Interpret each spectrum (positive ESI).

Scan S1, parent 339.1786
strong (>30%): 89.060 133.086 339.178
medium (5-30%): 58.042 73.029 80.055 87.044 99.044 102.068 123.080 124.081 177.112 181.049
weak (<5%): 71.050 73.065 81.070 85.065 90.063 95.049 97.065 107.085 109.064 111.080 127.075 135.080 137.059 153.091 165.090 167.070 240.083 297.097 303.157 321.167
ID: Best ion formula, uncertain: C16H28NaO6+. This scan alone may not settle the call. Eluted at 2.2 min.

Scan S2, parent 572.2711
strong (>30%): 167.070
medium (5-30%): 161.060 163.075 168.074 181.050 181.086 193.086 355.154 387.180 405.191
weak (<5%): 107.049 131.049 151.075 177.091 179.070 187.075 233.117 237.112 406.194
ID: Tentatively Ssioriside, COc1cc(CC(CO)C(COC2OCC(O)C(O)C2O)Cc2cc(OC)c(O)c(OC)c2)cc(OC)c1O or a related isomer (C27H38O12, [M+NH4]+). Class: Lignan glycosides. Eluted at 2.2 min.
Possible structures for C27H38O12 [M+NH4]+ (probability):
Ssioriside, COc1cc(CC(CO)C(COC2OCC(O)C(O)C2O)Cc2cc(OC)c(O)c(OC)c2)cc(OC)c1O (69%)
not listed (31%)

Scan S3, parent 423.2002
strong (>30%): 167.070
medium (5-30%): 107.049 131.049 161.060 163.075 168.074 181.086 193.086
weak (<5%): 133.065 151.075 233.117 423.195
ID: [M+H]+ of C22H30O8; best candidate, uncertain: 5,5'-Dimethoxysecoisolariciresinol, COc1cc(CC(CO)C(CO)Cc2cc(OC)c(O)c(OC)c2)cc(OC)c1O. Class: Dibenzylbutane lignans. Eluted at 2.2 min.
Possible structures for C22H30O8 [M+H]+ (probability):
5,5'-Dimethoxysecoisolariciresinol, COc1cc(CC(CO)C(CO)Cc2cc(OC)c(O)c(OC)c2)cc(OC)c1O (56%)
COc1cc(CC(O)C(O)CC(O)CCc2cc(OC)c(O)c(OC)c2)ccc1O (4%)
not listed (40%)

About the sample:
Source: Homo sapiens
MS platform: Q Exactive
Sample: extract: ethanol-water (9:1); material: arm skin swab; method: C18 reverse phase, positive ESI, Q Exactive; time: day 4
Tags: SEED, untargeted metabolomics, fecal
